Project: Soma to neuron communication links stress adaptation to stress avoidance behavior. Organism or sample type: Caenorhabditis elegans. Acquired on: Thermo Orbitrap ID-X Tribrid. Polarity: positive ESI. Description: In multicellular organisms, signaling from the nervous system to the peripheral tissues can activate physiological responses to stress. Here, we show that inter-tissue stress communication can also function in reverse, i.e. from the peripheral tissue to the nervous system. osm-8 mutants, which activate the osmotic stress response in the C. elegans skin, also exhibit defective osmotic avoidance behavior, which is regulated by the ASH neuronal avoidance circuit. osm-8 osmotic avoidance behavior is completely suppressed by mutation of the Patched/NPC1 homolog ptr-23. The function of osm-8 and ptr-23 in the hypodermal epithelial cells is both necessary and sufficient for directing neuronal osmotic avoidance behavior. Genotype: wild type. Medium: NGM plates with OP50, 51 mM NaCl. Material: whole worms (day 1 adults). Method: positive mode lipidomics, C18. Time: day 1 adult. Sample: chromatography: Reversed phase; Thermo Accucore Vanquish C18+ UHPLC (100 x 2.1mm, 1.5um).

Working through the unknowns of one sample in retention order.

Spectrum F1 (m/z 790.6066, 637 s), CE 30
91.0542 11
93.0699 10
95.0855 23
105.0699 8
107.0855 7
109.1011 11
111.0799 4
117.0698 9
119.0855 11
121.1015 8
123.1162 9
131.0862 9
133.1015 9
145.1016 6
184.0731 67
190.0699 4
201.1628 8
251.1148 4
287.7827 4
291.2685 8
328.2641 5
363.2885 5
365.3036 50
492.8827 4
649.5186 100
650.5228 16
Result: Low-mass fragments fit 123.1162 C9H15+, 119.0855 C9H11+, 117.0698 C9H9+, 109.1011 C8H13+, 107.0855 C8H11+, 105.0699 C8H9+, 95.0855 C7H11+, 93.0699 C7H9+, 91.0542 C7H7+. No confident formula. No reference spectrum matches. The spectrum may be mixed.

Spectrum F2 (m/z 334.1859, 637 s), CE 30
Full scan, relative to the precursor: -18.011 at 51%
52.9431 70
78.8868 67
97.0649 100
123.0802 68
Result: The ion is C15H28NO7+. A better scan would help confirm this.
Fragment ions: 123.0802 = C8H11O+ | 97.0649 = C6H9O+

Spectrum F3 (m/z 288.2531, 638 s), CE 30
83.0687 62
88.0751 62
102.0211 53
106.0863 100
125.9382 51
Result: [M+H]+ of C16H33NO3; a weak lead is Lauryl diethanolamide, CCCCCCCCCCCC(=O)N(CCO)CCO or something close to it. Much of the strong signal is not assigned to this ion.

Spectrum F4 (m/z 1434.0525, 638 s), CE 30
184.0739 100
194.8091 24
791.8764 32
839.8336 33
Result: Tentatively the lipid PC 30:0 (C38H76NO8P, [2M+Na]+). Another ion of the same compound would help confirm this.
Fragment ions: 184.0739 = C5H15NO4P+

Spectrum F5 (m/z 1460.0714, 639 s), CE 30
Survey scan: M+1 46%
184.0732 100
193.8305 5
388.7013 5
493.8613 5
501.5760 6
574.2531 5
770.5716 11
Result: Tentative composition C80H153N2O16P2+.
Fragment ions: 184.0732 = C5H15NO4P+

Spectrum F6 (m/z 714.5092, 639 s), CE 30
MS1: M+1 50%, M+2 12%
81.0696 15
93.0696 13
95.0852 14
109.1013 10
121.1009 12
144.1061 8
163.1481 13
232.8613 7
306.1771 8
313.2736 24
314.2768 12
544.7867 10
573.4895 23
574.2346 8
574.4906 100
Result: Tentative composition C39H73NO8P+.

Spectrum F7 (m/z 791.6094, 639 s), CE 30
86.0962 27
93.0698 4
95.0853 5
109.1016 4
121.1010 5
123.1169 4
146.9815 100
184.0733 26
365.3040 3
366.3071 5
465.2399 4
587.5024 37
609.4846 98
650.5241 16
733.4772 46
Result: Low-mass fragments fit 121.1010 C9H13+, 86.0962 C5H12N+. No confident formula. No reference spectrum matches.

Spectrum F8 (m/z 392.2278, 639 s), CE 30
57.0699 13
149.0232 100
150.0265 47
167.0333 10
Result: Tentative composition C18H34NO8+. The call may need more than this one scan. The spectrum may be mixed.
Fragment ions: 167.0333 = C8H7O4+ | 149.0232 = C8H5O3+ | 57.0699 = C4H9+

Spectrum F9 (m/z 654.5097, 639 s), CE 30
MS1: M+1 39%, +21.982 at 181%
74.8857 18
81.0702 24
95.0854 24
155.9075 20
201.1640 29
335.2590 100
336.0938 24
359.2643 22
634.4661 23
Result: Tentative composition C41H68NO5+. A better scan would help confirm this.
Fragment ions: 335.2590 = C24H33N+• | 201.1640 = C15H21+ | 95.0854 = C7H11+ | 81.0702 = C6H9+

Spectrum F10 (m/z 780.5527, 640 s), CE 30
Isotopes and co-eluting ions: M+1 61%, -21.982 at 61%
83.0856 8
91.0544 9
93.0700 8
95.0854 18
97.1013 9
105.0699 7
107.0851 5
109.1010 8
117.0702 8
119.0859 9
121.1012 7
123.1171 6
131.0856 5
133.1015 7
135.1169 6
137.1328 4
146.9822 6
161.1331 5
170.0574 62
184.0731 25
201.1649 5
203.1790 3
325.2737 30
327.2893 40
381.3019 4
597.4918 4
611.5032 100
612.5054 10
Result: [M+H]+ of C44H78NO8P; a weak lead is PE-NMe2(15:0/22:5(7Z,10Z,13Z,16Z,19Z)), CCC=CCC=CCC=CCC=CCC=CCCCCCC(=O)OC(COC(=O)CCCCCCCCCCCCCC)COP(=O)(O)OCCN(C)C or something close to it. Likely class: Glycerophospholipids.
Chance of each structure for C44H78NO8P [M+H]+: 0.09 PE-NMe2(15:0/22:5(7Z,10Z,13Z,16Z,19Z)), CCC=CCC=CCC=CCC=CCC=CCCCCCC(=O)OC(COC(=O)CCCCCCCCCCCCCC)COP(=O)(O)OCCN(C)C | 0.09 PE-NMe2(22:5(7Z,10Z,13Z,16Z,19Z)/15:0), CCC=CCC=CCC=CCC=CCC=CCCCCCC(=O)OCC(COP(=O)(O)OCCN(C)C)OC(=O)CCCCCCCCCCCCCC | 0.06 CCC=CCC=CCC=CCC=CCC=CCCCC(=O)OC(COC(=O)CCCCCCCCCCCCCCCC)COP(=O)(O)OCCN(C)C (in silico) | 0.76 not listed
Fragment ions: 611.5032 = C40H67O4+ (loss of C4H12NO4P) | 327.2893 = C20H39O3+ | 325.2737 = C20H37O3+ | 184.0731 = C5H15NO4P+ | 170.0574 = C4H13NO4P+ | 161.1331 = C12H17+ | 137.1328 = C10H17+ | 135.1169 = C10H15+ | 133.1015 = C10H13+ | 131.0856 = C10H11+ | 123.1171 = C9H15+ | 121.1012 = C9H13+ | 119.0859 = C9H11+ | 117.0702 = C9H9+ | 109.1010 = C8H13+ | 107.0851 = C8H11+ | 105.0699 = C8H9+ | 97.1013 = C7H13+ | 95.0854 = C7H11+ | 93.0700 = C7H9+ | 91.0544 = C7H7+ | 83.0856 = C6H11+

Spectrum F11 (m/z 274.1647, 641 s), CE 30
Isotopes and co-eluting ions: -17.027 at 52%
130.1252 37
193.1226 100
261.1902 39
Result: Tentative composition C13H24NO5+. A better scan would help confirm this.
Fragment ions: 193.1226 = C12H17O2+ (loss of CH7NO3)

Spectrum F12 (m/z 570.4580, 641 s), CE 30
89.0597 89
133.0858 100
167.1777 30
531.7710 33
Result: Ion C29H64NO9+, likely [M+NH4]+ of C29H60O9; structure open. Likely class: Organooxygen compounds. A better scan would help confirm this.
Chance of each structure for C29H60O9 [M+NH4]+: 0.29 CCCCCCCCCCCCCOCCOCCOCCOCCOCCOCCOCCOCCO | 0.04 CC(C)CCCCCCCCCCOCCOCCOCCOCCOCCOCCOCCOCCO | 0.03 CCCCCCCCCCCCOCC(C)OCCOCCOCCOCCOCCOCCOCCO | 0.64 not listed
Fragment ions: 133.0858 = C6H13O3+ | 89.0597 = C4H9O2+

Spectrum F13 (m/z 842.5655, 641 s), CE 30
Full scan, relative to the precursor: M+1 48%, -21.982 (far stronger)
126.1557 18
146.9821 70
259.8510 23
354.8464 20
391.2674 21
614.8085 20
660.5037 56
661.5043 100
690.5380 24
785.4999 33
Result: Ion C47H82NNaO8P+, likely [M+Na]+ of C47H82NO8P; structure open. A better scan would help confirm this.
Fragment ions: 146.9821 = C2H5NaO4P+

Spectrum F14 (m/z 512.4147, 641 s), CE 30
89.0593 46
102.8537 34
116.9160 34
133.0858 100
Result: [M+NH4]+ of C26H54O8; a weak lead is Dodecylheptaglycol, CCCCCCCCCCCCOCCOCCOCCOCCOCCOCCOCCO or something close to it.
Chance of each structure for C26H54O8 [M+NH4]+: 0.38 Dodecylheptaglycol, CCCCCCCCCCCCOCCOCCOCCOCCOCCOCCOCCO | 0.07 CCCCCCOCCOCCOCCOCCOCCOCCOCCOCCCCCC | 0.06 CCCCCCCOCCOCCOCCOCCOCCOCCOCCOCCCCC | 0.49 not listed
Fragment ions: 133.0858 = C6H13O3+ | 89.0593 = C4H9O2+

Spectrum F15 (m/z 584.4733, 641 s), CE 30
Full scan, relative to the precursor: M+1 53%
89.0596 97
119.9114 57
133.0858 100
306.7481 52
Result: [M+NH4]+ of C30H62O9; a weak lead is CCCCCCCCCCCCCCOCCOCCOCCOCCOCCOCCOCCOCCO or something close to it.
Chance of each structure for C30H62O9 [M+NH4]+: 0.42 CCCCCCCCCCCCCCOCCOCCOCCOCCOCCOCCOCCOCCO | 0.05 CCCCCCCCOCCOCCOCCOCCOCCOCCOCCOCCOCCCCCC | 0.04 CCCCCCCOCCOCCOCCOCCOCCOCCOCCOCCOCCCCCCC | 0.49 not listed
Fragment ions: 133.0858 = C6H13O3+ | 89.0596 = C4H9O2+

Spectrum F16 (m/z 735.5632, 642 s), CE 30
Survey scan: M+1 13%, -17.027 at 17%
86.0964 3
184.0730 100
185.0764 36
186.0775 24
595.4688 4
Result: Tentative composition C39H80N2O8P+. Another ion of the same compound would help confirm this.
Fragment ions: 184.0730 = C5H15NO4P+

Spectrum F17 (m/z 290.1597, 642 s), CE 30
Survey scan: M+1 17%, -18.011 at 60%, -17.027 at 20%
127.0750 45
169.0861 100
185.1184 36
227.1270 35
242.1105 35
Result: Ion C13H24NO6+, likely [M+NH4]+ of C13H20O6; structure open. A better scan would help confirm this.
Fragment ions: 227.1270 = C12H19O4+ (loss of CH5NO2) | 169.0861 = C9H13O3+ (loss of C4H11NO3) | 127.0750 = C7H11O2+ (loss of C6H13NO4)

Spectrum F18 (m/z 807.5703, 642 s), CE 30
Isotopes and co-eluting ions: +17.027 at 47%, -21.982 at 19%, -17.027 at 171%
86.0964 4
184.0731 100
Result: Probably PC 38:6, C46H80NO8P, as [M+H]+. The selected precursor is its M+1 isotope peak.

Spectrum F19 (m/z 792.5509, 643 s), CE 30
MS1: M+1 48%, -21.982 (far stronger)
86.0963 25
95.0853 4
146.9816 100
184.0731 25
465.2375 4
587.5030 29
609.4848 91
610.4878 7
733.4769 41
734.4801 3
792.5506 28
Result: Tentative composition C43H80NNaO8P+.
Fragment ions: 792.5506 = C43H80NNaO8P+ (precursor) | 733.4769 = C40H71NaO8P+ (loss of C3H9N) | 587.5030 = C38H67O4+ | 465.2375 = C23H39NaO6P+ | 146.9816 = C2H5NaO4P+ | 86.0963 = C5H12N+
